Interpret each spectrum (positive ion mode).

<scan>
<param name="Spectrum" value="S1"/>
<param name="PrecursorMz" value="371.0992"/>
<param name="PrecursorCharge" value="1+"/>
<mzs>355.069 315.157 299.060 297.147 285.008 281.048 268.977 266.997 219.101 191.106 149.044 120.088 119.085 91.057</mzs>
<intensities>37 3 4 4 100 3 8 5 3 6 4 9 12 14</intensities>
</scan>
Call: Likely siloxane background ion. A better scan would help confirm this. Retention 15.3 min.

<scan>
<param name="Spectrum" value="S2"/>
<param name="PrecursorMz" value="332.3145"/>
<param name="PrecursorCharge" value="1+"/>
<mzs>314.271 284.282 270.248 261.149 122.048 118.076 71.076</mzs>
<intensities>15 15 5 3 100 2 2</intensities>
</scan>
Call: Ion formula C19H42NO3+; adduct and structure open. A better scan would help confirm this. Some main peaks are unassigned, so the spectrum may be mixed. Retention 16.2 min.

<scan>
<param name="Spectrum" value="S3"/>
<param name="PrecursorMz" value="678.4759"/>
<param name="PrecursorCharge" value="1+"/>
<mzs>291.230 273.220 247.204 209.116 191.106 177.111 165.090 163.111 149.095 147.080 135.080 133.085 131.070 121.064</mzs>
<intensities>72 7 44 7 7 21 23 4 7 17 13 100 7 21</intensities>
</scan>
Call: Tentatively CCCCCCCCCc1ccc(OCCOCCOCCOCCOCCOCCOCCOCCOCCOCCO)cc1 or a related isomer (C35H64O11, [M+NH4]+). Likely class: Phenol ethers. Retention 15.3 min.
Ranked candidates for C35H64O11 [M+NH4]+: CCCCCCCCCc1ccc(OCCOCCOCCOCCOCCOCCOCCOCCOCCOCCO)cc1, p=0.34; CC(C)CC(C)CC(C)c1ccc(OCCOCCOCCOCCOCCOCCOCCOCCOCCOCCO)cc1, p=0.06; CCC(C)CCC(CC)c1ccc(OCCOCCOCCOCCOCCOCCOCCOCCOCCOCCO)cc1, p=0.06; CCCCCCC(C)(C)c1ccc(OCCOCCOCCOCCOCCOCCOCCOCCOCCOCCO)cc1, p=0.04; CC(C)CCCCCCc1ccc(OCCOCCOCCOCCOCCOCCOCCOCCOCCOCCO)cc1, p=0.03; none of these, p=0.47
Fragment ions: 121.064 C8H9O+; 131.070 C6H11O3+; 133.085 C6H13O3+; 135.080 C9H11O+; 147.080 C10H11O+; 149.095 C10H13O+; 163.111 C11H15O+; 165.090 C10H13O2+; 177.111 C8H17O4+; 191.106 C12H15O2+; 209.116 C12H17O3+; 247.204 C17H27O+; 273.220 C19H29O+; 291.230 C19H31O2+

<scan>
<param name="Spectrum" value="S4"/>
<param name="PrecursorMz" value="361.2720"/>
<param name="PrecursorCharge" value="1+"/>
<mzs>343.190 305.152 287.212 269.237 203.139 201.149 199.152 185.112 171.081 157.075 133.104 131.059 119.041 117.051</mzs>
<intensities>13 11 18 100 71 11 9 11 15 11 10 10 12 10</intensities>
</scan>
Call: Tentative composition C23H37O3+. Some main peaks are unassigned, so the spectrum may be mixed. Retention 15.8 min.

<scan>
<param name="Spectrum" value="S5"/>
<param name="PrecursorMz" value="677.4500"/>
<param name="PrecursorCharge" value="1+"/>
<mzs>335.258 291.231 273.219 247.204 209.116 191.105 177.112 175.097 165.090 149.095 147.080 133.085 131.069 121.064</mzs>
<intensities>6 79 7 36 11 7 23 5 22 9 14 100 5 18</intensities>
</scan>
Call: By mass alone: 133.085 C6H13O3+, 121.064 C8H9O+. Often a marker: 133.085 (polyethylene glycol unit); isomers are possible. No formula scored well. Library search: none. Retention 15.3 min.

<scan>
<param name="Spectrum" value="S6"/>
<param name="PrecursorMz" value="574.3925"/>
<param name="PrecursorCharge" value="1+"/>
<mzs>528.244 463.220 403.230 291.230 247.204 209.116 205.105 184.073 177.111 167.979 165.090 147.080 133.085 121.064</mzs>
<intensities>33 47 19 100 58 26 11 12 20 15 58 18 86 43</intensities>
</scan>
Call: [M+NH4]+ of C30H52O9; best candidate, uncertain: CCCCCCCCCc1ccc(OCCOCCOCCOCCOCCOCCOCCC(=O)O)cc1. Retention 16.1 min.
Ranked candidates for C30H52O9 [M+NH4]+: CCCCCCCCCc1ccc(OCCOCCOCCOCCOCCOCCOCCC(=O)O)cc1, p=0.56; CCCCCCCCCc1ccc(OCCOCCOCCOCCOCCOCCOCC(=O)OC)cc1, p=0.04; none of these, p=0.40
Fragment ions: 121.064 C8H9O+; 133.085 C6H13O3+; 147.080 C10H11O+; 165.090 C10H13O2+; 177.111 C8H17O4+; 184.073 C9H12O4+•; 205.105 C9H17O5+; 209.116 C12H17O3+; 247.204 C17H27O+; 291.230 C19H31O2+; 403.230 C20H35O8+ (C10H21NO lost)

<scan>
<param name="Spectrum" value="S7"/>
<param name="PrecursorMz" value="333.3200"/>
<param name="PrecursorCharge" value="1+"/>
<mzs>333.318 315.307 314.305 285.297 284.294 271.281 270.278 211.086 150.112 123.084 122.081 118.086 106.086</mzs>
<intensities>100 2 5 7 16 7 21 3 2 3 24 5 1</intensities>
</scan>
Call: By mass alone: 122.081 C4H12NO3+, 118.086 C5H12NO2+, 106.086 C4H12NO2+. No formula scored well. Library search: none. Retention 16.0 min.

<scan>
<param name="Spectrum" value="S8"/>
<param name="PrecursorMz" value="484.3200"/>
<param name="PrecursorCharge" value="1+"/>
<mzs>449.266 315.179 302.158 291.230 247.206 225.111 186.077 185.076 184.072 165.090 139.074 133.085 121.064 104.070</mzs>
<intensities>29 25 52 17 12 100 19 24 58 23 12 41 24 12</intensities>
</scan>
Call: By mass alone: 133.085 C6H13O3+, 121.064 C8H9O+, 104.070 C4H10NO2+. Often a marker: 133.085 (polyethylene glycol unit); isomers are possible. No formula scored well. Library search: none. Retention 15.3 min.

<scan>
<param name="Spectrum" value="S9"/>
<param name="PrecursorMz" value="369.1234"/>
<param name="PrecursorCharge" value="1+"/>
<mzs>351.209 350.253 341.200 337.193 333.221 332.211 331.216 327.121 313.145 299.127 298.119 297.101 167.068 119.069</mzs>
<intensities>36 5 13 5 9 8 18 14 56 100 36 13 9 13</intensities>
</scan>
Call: Ion formula C21H22O4P+; adduct and structure open. A better scan would help confirm this. Retention 15.7 min.

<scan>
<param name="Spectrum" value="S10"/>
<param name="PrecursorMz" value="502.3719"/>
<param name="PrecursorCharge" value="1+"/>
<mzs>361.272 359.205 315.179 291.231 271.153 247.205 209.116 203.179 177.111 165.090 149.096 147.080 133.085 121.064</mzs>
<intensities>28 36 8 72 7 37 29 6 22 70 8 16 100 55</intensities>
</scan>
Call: Tentatively CCCCCCCCCc1ccc(OCCOCCOCCOCCOCCOCCO)cc1 or a related isomer (C27H48O7, [M+NH4]+). Retention 16.2 min.
Ranked candidates for C27H48O7 [M+NH4]+: CCCCCCCCCc1ccc(OCCOCCOCCOCCOCCOCCO)cc1, p=0.37; CCCCCCC(C)(C)c1ccc(OCCOCCOCCOCCOCCOCCO)cc1, p=0.29; CCC(C)CCC(CC)c1ccc(OCCOCCOCCOCCOCCOCCO)cc1, p=0.04; none of these, p=0.30
Fragment ions: 121.064 C8H9O+; 147.080 C10H11O+; 149.096 C10H13O+; 165.090 C10H13O2+; 203.179 C15H23+; 209.116 C12H17O3+; 247.205 C17H27O+; 271.153 C14H23O5+; 315.179 C16H27O6+ (C11H25NO lost); 359.205 C18H31O7+ (C9H21N lost)

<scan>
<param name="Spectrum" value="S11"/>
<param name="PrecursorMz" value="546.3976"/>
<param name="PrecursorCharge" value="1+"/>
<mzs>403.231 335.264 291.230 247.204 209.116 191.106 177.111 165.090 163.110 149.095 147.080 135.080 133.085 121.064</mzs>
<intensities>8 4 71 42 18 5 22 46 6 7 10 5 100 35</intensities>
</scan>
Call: Tentatively CCCCCCCCCc1ccc(OCCOCCOCCOCCOCCOCCOCCO)cc1 or a related isomer (C29H52O8, [M+NH4]+). Retention 15.9 min.
Ranked candidates for C29H52O8 [M+NH4]+: CCCCCCCCCc1ccc(OCCOCCOCCOCCOCCOCCOCCO)cc1, p=0.17; CCCCCCC(C)(C)c1ccc(OCCOCCOCCOCCOCCOCCOCCO)cc1, p=0.17; none of these, p=0.66
Fragment ions: 121.064 C8H9O+; 135.080 C9H11O+; 147.080 C10H11O+; 149.095 C10H13O+; 163.110 C11H15O+; 165.090 C10H13O2+; 191.106 C12H15O2+; 209.116 C12H17O3+; 247.204 C17H27O+; 291.230 C19H31O2+; 403.231 C20H35O8+ (C9H21N lost)

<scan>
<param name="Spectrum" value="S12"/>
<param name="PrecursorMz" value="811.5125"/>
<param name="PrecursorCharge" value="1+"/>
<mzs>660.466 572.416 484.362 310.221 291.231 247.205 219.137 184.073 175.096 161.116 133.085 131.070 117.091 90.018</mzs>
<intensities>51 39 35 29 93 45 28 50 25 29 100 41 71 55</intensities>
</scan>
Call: By mass alone: 161.116 C8H17O3+, 133.085 C6H13O3+, 131.070 C6H11O3+, 117.091 C6H13O2+. Often a marker: 133.085 (polyethylene glycol unit); isomers are possible. No formula scored well. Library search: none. Retention 16.0 min.

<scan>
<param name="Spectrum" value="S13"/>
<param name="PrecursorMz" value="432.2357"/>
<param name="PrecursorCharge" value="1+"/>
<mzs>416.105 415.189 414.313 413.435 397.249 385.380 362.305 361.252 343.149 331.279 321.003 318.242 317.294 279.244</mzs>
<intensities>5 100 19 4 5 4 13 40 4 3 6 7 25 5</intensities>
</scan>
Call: Tentative composition C24H34NO6+. A better scan would help confirm this. Some main peaks are unassigned, so the spectrum may be mixed. Retention 15.9 min.

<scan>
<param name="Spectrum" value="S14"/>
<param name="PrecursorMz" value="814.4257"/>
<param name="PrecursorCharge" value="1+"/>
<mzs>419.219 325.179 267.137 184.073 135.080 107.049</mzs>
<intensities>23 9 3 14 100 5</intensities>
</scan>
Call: [M+NH4]+ of C51H56O8, probably CC(C)(c1ccc(O)cc1)c1ccc(OCC(O)COc2ccc(C(C)(C)c3ccc(OCC(O)COc4ccc(C(C)(C)c5ccc(O)cc5)cc4)cc3)cc2)cc1. Likely class: Benzene and substituted derivatives. Retention 15.2 min.
Ranked candidates for C51H56O8 [M+NH4]+: CC(C)(c1ccc(O)cc1)c1ccc(OCC(O)COc2ccc(C(C)(C)c3ccc(OCC(O)COc4ccc(C(C)(C)c5ccc(O)cc5)cc4)cc3)cc2)cc1, p=0.72; none of these, p=0.28
Fragment ions: 107.049 C7H7O+; 135.080 C9H11O+ (*C(C)(C)c1ccc(O)cc1); 184.073 C9H12O4+•; 325.179 C21H25O3+; 419.219 C27H31O4+

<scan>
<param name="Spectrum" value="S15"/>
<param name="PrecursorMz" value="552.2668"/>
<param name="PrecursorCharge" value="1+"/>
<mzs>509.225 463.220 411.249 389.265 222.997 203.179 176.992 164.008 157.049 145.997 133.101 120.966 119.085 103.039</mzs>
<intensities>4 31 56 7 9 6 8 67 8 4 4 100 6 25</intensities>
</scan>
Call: C26H44NNaO8P+; most likely C26H44NO8P as [M+Na]+. No structure assigned. Likely class: Glycerophospholipids. Retention 16.1 min.
Ranked candidates for C26H44NO8P [M+Na]+: CCCCCC=CCC=CCC=CCC=CCCCC(=O)OC(COC=O)COP(=O)(O)OCCN (in silico), p=0.14; CCCCCC=CCC=CCC=CCC=CCCCC(=O)OCC(COP(=O)(O)OCCN)OC=O (in silico), p=0.06; none of these, p=0.80
Fragment ions: 103.039 C4H7O3+; 119.085 C9H11+; 133.101 C10H13+; 145.997 C2H6NNaO3P+; 157.049 C7H9O4+; 164.008 C2H8NNaO4P+; 176.992 C3H7NaO5P+; 203.179 C15H23+; 222.997 C4H9NaO7P+; 389.265 C22H38NaO4+ (C4H6NO4P lost); 411.249 C24H36NaO4+ (C2H8NO4P lost); 463.220 C23H37NaO6P+ (C3H7NO2 lost); 509.225 C24H39NaO8P+ (C2H5N lost)

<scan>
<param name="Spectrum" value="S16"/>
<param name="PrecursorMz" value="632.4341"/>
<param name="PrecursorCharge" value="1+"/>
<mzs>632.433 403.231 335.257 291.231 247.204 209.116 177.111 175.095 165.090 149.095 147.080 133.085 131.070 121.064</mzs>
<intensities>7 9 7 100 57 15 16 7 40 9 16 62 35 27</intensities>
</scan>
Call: C33H62NO10+; most likely C33H58O10 as [M+NH4]+. No structure assigned. Retention 16.2 min.
Ranked candidates for C33H58O10 [M+NH4]+: CCCCCCCCCc1ccc(OCCOCCOCCOCCOCCOCCOCCOCCC(=O)OC)cc1, p=0.48; CCCCCCCCCc1ccc(OCCOCCOCCOCCOCCOCCOCCOCCOCC=O)cc1, p=0.07; CCCCCCCCCc1ccc(OCCOCCOCCOCCOCCOCCOCCOCCOC(C)=O)cc1, p=0.04; none of these, p=0.41
Fragment ions: 121.064 C8H9O+; 131.070 C6H11O3+; 133.085 C6H13O3+; 147.080 C10H11O+; 149.095 C10H13O+; 165.090 C10H13O2+; 175.095 C8H15O4+; 177.111 C8H17O4+; 209.116 C12H17O3+; 247.204 C17H27O+; 291.231 C19H31O2+; 335.257 C21H35O3+; 403.231 C20H35O8+; 632.433 C33H62NO10+ (precursor)

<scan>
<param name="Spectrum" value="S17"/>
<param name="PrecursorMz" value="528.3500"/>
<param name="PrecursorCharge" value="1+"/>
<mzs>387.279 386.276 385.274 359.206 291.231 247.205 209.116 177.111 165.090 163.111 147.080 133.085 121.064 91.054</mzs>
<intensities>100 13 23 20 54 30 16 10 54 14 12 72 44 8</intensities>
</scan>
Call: By mass alone: 163.111 C11H15O+, 133.085 C6H13O3+, 121.064 C8H9O+, 91.054 C7H7+. Often a marker: 133.085 (polyethylene glycol unit); isomers are possible. No formula scored well. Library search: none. Retention 15.3 min.

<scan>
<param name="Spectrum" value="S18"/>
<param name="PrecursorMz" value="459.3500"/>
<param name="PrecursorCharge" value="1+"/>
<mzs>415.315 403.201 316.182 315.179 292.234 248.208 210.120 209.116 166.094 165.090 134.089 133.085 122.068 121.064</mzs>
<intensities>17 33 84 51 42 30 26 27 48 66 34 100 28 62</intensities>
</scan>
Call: By mass alone: 133.085 C6H13O3+, 121.064 C8H9O+. Often a marker: 133.085 (polyethylene glycol unit); isomers are possible. No formula scored well. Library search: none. Retention 15.8 min.

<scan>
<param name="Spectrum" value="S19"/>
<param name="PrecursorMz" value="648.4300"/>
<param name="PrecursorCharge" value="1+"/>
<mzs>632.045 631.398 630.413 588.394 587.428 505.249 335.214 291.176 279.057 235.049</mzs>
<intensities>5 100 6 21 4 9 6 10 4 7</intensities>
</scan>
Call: Ion formula C33H62NO11+; adduct and structure open. A better scan would help confirm this. Retention 15.8 min.

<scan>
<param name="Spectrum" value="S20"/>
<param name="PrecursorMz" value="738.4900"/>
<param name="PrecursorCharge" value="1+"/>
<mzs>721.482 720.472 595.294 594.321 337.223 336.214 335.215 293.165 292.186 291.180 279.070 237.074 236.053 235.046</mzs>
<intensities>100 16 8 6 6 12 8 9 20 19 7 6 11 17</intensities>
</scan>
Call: Tentative composition C44H68NO8+. Some main peaks are unassigned, so the spectrum may be mixed. Retention 15.6 min.

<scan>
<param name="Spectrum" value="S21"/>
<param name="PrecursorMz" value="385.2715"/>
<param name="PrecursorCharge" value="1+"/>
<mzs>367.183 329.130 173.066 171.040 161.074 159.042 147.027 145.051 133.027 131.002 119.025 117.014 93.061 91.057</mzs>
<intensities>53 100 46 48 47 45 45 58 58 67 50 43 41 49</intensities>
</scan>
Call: Tentative composition C25H37O3+. Some main peaks are unassigned, so the spectrum may be mixed. Retention 15.2 min.

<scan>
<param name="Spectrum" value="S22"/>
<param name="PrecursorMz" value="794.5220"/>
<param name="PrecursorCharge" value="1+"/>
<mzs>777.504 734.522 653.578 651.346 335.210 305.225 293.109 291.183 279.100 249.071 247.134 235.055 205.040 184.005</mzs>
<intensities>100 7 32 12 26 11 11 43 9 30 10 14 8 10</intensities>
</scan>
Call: Ion formula C40H76NO14+; adduct and structure open. A better scan would help confirm this. Retention 16.1 min.

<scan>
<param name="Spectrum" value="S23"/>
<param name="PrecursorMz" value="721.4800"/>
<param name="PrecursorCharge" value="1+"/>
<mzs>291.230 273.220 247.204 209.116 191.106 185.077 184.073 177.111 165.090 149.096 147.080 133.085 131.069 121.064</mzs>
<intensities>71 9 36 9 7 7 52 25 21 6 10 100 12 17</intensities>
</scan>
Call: By mass alone: 149.096 C10H13O+, 133.085 C6H13O3+, 131.069 C6H11O3+, 121.064 C8H9O+. Often a marker: 133.085 (polyethylene glycol unit); isomers are possible. No formula scored well. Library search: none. Retention 15.1 min.

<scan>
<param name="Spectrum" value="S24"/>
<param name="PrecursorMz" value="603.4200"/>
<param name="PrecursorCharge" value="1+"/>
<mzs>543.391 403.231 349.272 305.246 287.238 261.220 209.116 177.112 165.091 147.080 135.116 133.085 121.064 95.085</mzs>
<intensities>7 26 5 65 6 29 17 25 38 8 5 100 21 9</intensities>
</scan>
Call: By mass alone: 165.091 C10H13O2+, 135.116 C10H15+, 133.085 C6H13O3+, 121.064 C8H9O+, 95.085 C7H11+. Often a marker: 133.085 (polyethylene glycol unit); isomers are possible. No formula scored well. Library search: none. Retention 16.2 min.

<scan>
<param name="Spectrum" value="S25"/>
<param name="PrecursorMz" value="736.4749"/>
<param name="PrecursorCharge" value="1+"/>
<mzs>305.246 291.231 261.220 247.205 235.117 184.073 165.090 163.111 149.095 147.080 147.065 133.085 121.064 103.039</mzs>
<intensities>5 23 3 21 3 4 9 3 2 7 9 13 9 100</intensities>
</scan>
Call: Tentative formulas, best first: C44H66NO8+, score 0.59. Top candidate: [M+H]+ of C44H65NO8. If C44H66NO8+: peaks explained: 305.246 C20H33O2+, 291.231 C19H31O2+, 247.205 C17H27O+, 165.090 C10H13O2+, 147.080 C10H11O+, 147.065 C6H11O4+, 121.064 C8H9O+, 103.039 C4H7O3+. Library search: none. Retention 15.3 min.

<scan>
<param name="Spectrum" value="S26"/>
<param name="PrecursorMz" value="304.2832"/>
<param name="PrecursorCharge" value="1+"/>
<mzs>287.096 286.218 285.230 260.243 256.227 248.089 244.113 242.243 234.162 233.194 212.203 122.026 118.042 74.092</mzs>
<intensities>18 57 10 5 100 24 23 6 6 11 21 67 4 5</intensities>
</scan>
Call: Tentative composition C17H38NO3+. Retention 15.9 min.

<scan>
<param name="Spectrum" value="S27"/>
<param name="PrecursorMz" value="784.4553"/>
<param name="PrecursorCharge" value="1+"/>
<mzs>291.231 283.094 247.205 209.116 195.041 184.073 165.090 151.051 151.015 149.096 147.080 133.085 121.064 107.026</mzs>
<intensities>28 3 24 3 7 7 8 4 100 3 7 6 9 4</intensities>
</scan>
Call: By mass alone: 165.090 C10H13O2+, 133.085 C6H13O3+, 121.064 C8H9O+. No formula scored well. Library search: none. Retention 16.1 min.

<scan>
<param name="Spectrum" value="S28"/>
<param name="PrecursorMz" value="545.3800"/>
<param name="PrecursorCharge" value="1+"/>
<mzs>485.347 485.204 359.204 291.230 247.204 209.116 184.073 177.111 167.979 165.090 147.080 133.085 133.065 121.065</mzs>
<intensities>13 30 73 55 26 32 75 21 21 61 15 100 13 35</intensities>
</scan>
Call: By mass alone: 133.085 C6H13O3+, 121.065 C8H9O+. Often a marker: 133.085 (polyethylene glycol unit); isomers are possible. No formula scored well. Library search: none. Retention 15.9 min.

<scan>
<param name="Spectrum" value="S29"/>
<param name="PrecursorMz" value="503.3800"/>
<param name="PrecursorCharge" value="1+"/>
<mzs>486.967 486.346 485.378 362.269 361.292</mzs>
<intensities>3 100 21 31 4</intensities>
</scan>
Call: Tentative composition C30H51N2O4+. A better scan would help confirm this. Retention 15.5 min.

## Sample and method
Organism or sample type: Homo sapiens
Instrument: LTQ Orbitrap Velos
Preparation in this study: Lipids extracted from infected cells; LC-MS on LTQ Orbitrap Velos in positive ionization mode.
This injection: material: cells; treatment: icSARS-CoV delta ORF6 mutant infection; dose: MOI 5; method: lipidomics, positive ionization, LTQ Orbitrap Velos; time: 72 h post-infection; strain: 2B4
Dataset: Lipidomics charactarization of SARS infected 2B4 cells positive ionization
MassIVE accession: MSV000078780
